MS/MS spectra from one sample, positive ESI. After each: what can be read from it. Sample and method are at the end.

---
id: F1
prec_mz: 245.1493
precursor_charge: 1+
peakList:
  50.986: 4
  57.019: 4
  72.986: 5
  75.931: 4
  79.055: 6  # C6H7+ (C5H14N2O4 lost)
  86.061: 19  # C4H8NO+ (C7H13NO3 lost)
  87.045: 5  # C4H7O2+ (C7H14N2O2 lost)
  96.081: 13  # C6H10N+ (C5H11NO4 lost)
  114.055: 8  # C5H8NO2+ (C6H13NO2 lost)
  114.092: 100  # C6H12NO+ (C5H9NO3 lost)
  115.095: 7
  125.108: 13  # C7H13N2+ (C4H8O4 lost)
  131.118: 6  # C6H15N2O+ (C5H6O3 lost)
  142.086: 11  # C7H12NO2+ (C4H9NO2 lost)
  149.014: 5
  171.112: 6  # C8H15N2O2+ (C3H6O2 lost)
  210.113: 12  # C11H16NO3+ (H2O + NH3 lost)
  214.136: 20
  214.149: 35
  218.955: 5
  227.139: 24  # C11H19N2O3+ (H2O lost)
  228.123: 14  # C11H18NO4+ (NH3 lost)
  245.151: 38  # precursor
Call: Ion C11H21N2O4+, likely [M+H]+ of C11H20N2O4; structure open. (p = 0.85). RT = 281 s Collision energy 35.

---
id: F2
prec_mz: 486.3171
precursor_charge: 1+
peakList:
  69.071: 3
  96.081: 10  # C6H10N+
  114.092: 100  # C6H12NO+
  115.076: 2
  120.116: 2
  128.954: 2
  132.102: 5  # C6H14NO2+
  203.810: 2
  209.165: 6  # C12H21N2O+
  221.989: 6
  227.175: 7  # C12H23N2O2+
  228.159: 57  # C12H22NO3+
  245.186: 5  # C12H25N2O3+
  340.260: 3
  341.243: 36  # C18H33N2O4+ (C6H11NO3 lost)
  358.270: 3
  373.196: 2
  468.307: 26
  486.317: 48  # precursor
Call: [M+H]+ of C24H43N3O7, probably O=C(O)CCCCCNC(=O)CCCCCNC(=O)CCCCCNC(=O)CCCCC(=O)O. (p = 0.72). RT = 466 s Collision energy 35.
Candidates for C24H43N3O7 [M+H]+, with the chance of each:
- O=C(O)CCCCCNC(=O)CCCCCNC(=O)CCCCCNC(=O)CCCCC(=O)O: 72%
- something else: 28%

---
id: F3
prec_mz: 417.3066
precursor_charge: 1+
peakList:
  84.044: 8  # C4H6NO+
  86.924: 8
  87.887: 8
  105.134: 9
  114.092: 100  # C6H12NO+
  227.175: 53  # C12H23N2O2+ (C8H18N2O3 lost)
  228.159: 28  # C12H22NO3+ (C8H19N3O2 lost)
  354.241: 13
  372.250: 79  # C18H34N3O5+ (C2H7N lost)
  394.049: 8
Call: Ion formula probably C20H41N4O5+. (p = 0.61). RT = 240 s Collision energy 35.

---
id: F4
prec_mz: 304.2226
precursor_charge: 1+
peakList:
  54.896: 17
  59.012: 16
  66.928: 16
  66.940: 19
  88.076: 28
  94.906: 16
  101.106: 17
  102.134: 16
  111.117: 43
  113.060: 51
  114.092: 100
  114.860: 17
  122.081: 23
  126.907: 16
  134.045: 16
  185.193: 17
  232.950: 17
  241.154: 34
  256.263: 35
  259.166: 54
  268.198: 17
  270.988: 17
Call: Neutral losses: C2H7N to 259.166. Fragments with one fitting formula: 122.081 C4H12NO3+, 114.092 C6H12NO+, 113.060 C6H9O2+, 111.117 C8H15+, 88.076 C4H10NO+. Candidate ion formulas, none certain: C14H30N3O4+ (44% of fragment height). RT = 315 s Collision energy 35.

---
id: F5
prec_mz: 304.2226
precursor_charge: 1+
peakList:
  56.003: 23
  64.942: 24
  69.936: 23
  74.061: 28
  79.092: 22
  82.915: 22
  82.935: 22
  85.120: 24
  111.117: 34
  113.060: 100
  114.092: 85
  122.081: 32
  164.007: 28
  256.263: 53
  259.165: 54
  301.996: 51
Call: Neutral losses: C2H7N to 259.165. Fragments with one fitting formula: 122.081 C4H12NO3+, 114.092 C6H12NO+, 113.060 C6H9O2+, 111.117 C8H15+. Candidate ion formulas, none certain: C14H30N3O4+ (39% of fragment height). RT = 280 s Collision energy 35.

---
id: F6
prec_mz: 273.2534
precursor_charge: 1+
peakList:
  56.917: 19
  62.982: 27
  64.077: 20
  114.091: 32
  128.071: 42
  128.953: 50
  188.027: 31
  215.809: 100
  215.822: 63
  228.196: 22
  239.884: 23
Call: Neutral losses: C2H7N to 228.196. Fragments with one fitting formula: 114.091 C6H12NO+. RT = 402 s Collision energy 35.

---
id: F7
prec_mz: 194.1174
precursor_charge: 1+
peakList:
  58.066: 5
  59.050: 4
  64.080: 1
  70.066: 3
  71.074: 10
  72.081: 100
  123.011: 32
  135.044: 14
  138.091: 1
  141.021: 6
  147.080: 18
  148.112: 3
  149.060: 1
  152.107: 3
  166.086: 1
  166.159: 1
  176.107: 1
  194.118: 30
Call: Fragments with one fitting formula: 147.080 C10H11O+, 72.081 C4H10N+. The spectrum may be mixed. RT = 283 s Collision energy 35.

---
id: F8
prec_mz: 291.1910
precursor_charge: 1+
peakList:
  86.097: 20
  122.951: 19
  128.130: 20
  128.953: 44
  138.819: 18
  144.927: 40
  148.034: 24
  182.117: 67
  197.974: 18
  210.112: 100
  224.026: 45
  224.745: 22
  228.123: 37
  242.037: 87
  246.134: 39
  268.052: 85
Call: Neutral losses: C2H7N to 246.134. Fragments with one fitting formula: 86.097 C5H12N+. RT = 444 s Collision energy 35.

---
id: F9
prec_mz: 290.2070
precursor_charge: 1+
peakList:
  56.050: 12  # C3H6N+
  57.071: 16  # C4H9+
  74.061: 11  # C3H8NO+
  86.060: 12  # C4H8NO+
  86.097: 12  # C5H12N+
  88.076: 32  # C4H10NO+
  118.086: 14  # C5H12NO2+ (C8H16N2O2 lost)
  122.082: 13  # C4H12NO3+ (C9H16N2O lost)
  125.970: 11
  143.091: 9
  144.928: 15
  165.051: 11
  167.208: 9
  179.018: 9
  182.117: 38  # C10H16NO2+ (C3H12N2O2 lost)
  210.113: 78
  218.751: 11
  227.139: 100  # C11H19N2O3+ (C2H9NO lost)
  242.248: 73
Call: Ion formula probably C13H28N3O4+. The call may need more than this one scan. (p = 0.75). RT = 225 s Collision energy 35.

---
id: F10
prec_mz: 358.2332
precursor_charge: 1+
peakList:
  64.039: 2
  66.940: 2
  69.070: 4  # C5H9+
  91.934: 2
  96.081: 6  # C6H10N+
  100.076: 3
  106.898: 2
  114.056: 3
  114.092: 100  # C6H12NO+
  128.954: 5
  131.118: 10  # C6H15N2O+
  156.139: 3
  159.063: 3
  186.775: 2
  209.165: 3
  214.143: 5  # C11H20NO3+ (C6H12N2O2 lost)
  217.101: 9
  217.114: 5
  226.087: 3
  227.175: 35  # C12H23N2O2+ (C5H9NO3 lost)
  227.198: 2
  228.159: 10  # C12H22NO3+ (C5H10N2O2 lost)
  244.201: 2
  301.996: 4
  313.175: 7
  340.223: 28
  341.206: 3
  358.233: 31  # precursor
Call: Ion C17H32N3O5+, likely [M+H]+ of C17H31N3O5; structure open. (p = 0.76). RT = 262 s Collision energy 35.
Candidates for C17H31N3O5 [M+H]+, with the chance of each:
- NC(=O)CCCCCNC(=O)CCCCCNC(=O)CCCC(=O)O (in silico): 16%
- something else: 84%

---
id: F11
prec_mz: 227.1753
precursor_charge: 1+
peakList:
  69.071: 3  # C5H9+ (C7H14N2O2 lost)
  79.055: 1  # C6H7+ (C6H16N2O2 lost)
  84.081: 1  # C5H10N+ (C7H13NO2 lost)
  96.081: 17  # C6H10N+ (C6H13NO2 lost)
  97.065: 1
  113.108: 2  # C6H13N2+ (C6H10O2 lost)
  114.092: 2  # C6H12NO+ (C6H11NO lost)
  128.954: 12
  136.997: 1
  163.087: 1
  178.023: 1
  198.095: 1
  209.092: 2
  209.165: 1  # C12H21N2O+ (H2O lost)
  210.185: 1
  215.149: 2
  215.162: 3
  227.175: 100  # precursor
Call: Ion formula probably C12H23N2O2+. (p = 0.81). RT = 447 s Collision energy 35.

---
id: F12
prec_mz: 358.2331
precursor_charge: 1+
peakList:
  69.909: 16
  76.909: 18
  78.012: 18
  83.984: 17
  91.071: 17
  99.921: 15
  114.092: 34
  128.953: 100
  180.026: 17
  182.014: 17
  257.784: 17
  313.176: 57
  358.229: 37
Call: Neutral losses: C2H7N to 313.176. Fragments with one fitting formula: 114.092 C6H12NO+. RT = 402 s Collision energy 35.

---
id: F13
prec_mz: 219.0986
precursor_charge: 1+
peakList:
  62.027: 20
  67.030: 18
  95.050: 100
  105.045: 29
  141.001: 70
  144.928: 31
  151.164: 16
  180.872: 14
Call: Fragments with one fitting formula: 95.050 C6H7O+. RT = 473 s Collision energy 35.

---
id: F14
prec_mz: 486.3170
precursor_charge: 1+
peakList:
  69.071: 3
  72.891: 3
  83.879: 2
  96.081: 11  # C6H10N+
  99.934: 2
  101.956: 2
  114.092: 100  # C6H12NO+
  115.076: 3
  128.954: 3
  132.102: 6  # C6H14NO2+
  209.165: 5  # C12H21N2O+
  215.086: 26  # C17H11+
  227.175: 6  # C12H23N2O2+
  228.159: 52  # C12H22NO3+
  245.186: 7  # C12H25N2O3+
  272.301: 2
  322.248: 3
  341.243: 39
  355.223: 5  # C18H31N2O5+ (C6H13NO2 lost)
  357.776: 2
  358.269: 3
  468.307: 26  # C24H42N3O6+ (H2O lost)
  486.317: 53  # precursor
Call: [M+H]+ of C24H43N3O7, probably O=C(O)CCCCCNC(=O)CCCCCNC(=O)CCCCCNC(=O)CCCCC(=O)O. Likely class: Carboxylic acids and derivatives. (p = 0.71). RT = 437 s Collision energy 35.
Candidates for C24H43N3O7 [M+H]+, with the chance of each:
- O=C(O)CCCCCNC(=O)CCCCCNC(=O)CCCCCNC(=O)CCCCC(=O)O: 71%
- something else: 29%

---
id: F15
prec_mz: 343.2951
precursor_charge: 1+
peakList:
  57.071: 3
  67.065: 1
  69.070: 1
  71.086: 2
  72.896: 1
  75.923: 1
  83.086: 2
  88.090: 1
  95.086: 2
  105.034: 1
  109.102: 2
  154.123: 2
  178.123: 1
  183.175: 4
  214.135: 4
  214.147: 14
  225.159: 2
  240.232: 100  # C15H30NO+ (C4H9NO2 lost)
  241.792: 1
  343.295: 2  # precursor
Call: Ion formula C19H39N2O3+; adduct and structure open. Likely class: Carboxylic acids and derivatives. (p = 1.00). RT = 407 s Collision energy 35.
Candidates, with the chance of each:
- Lauramidopropyl betaine, CCCCCCCCCCCC(=O)NCCC[N+](C)(C)CC(=O)[O-] as [M+H]+: 30%
- acetyloxy-[3-(dodecanoylamino)propyl]-dimethylazanium, CCCCCCCCCCCC(=O)NCCC[N+](C)(C)OC(C)=O as [M]+: 5%
- something else: 65%

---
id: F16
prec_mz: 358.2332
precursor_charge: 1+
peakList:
  72.063: 10
  96.081: 12  # C6H10N+
  100.076: 23  # C5H10NO+
  114.092: 100  # C6H12NO+
  117.946: 9
  128.954: 25
  179.229: 10
  181.960: 10
  214.144: 28  # C11H20NO3+ (C6H12N2O2 lost)
  227.175: 27  # C12H23N2O2+ (C5H9NO3 lost)
  228.160: 14  # C12H22NO3+ (C5H10N2O2 lost)
  271.249: 10
  313.176: 27
  340.224: 23  # C17H30N3O4+ (H2O lost)
  358.232: 37  # precursor
Call: Ion formula probably C17H32N3O5+. Another ion of the same compound would help confirm this. (p = 0.89). RT = 305 s Collision energy 35.

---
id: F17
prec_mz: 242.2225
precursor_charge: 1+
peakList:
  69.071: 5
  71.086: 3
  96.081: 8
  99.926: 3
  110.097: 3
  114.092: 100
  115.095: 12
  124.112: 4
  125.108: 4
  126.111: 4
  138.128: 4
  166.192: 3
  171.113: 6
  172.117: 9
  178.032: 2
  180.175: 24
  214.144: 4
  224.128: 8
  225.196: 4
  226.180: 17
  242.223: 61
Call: Candidate ion formulas, none certain: C13H28N3O+ (52% of fragment height). The first would be C13H27N3O as [M+H]+. Under C13H28N3O+: fragments: 180.175 C12H22N+, 138.128 C9H16N+, 124.112 C8H14N+, 114.092 C6H12NO+, 96.081 C6H10N+, 69.071 C5H9+. The spectrum may be mixed. RT = 295 s Collision energy 35.

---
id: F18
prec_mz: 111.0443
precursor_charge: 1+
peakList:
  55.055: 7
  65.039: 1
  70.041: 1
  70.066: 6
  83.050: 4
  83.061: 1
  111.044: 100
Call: Neutral losses: CO to 83.050, CH2O2 to 65.039. Fragments with one fitting formula: 83.050 C5H7O+, 70.041 C2H4N3+, 65.039 C5H5+. RT = 238 s Collision energy 35.

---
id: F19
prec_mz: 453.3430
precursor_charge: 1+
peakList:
  53.893: 2
  96.081: 9  # C6H10N+
  114.092: 26  # C6H12NO+
  128.954: 3
  132.102: 2  # C6H14NO2+
  133.084: 2
  155.853: 2
  228.159: 6  # C12H22NO3+
  341.245: 4  # C18H33N2O4+ (C6H12N2 lost)
  453.343: 100  # precursor
Call: Ion formula probably C24H45N4O4+. The call may need more than this one scan. (p = 0.66). RT = 426 s Collision energy 35.
Candidates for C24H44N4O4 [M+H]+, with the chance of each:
- O=C1CCCCCNC(=O)CCCCCNC(=O)CCCCCNC(=O)CCCCCN1: 17%
- something else: 83%

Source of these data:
Mass spectrometer: Q Exactive
Material: marine particulate matter on filter
Method: HILIC positive mode DDA
Treatment: unamended control (no labelled homarine)
Setting: Puget Sound seawater, 8 m depth, summer
Latitude and longitude as deposited: 48.15 N, 123.01 W
Time: 0 hours
Project: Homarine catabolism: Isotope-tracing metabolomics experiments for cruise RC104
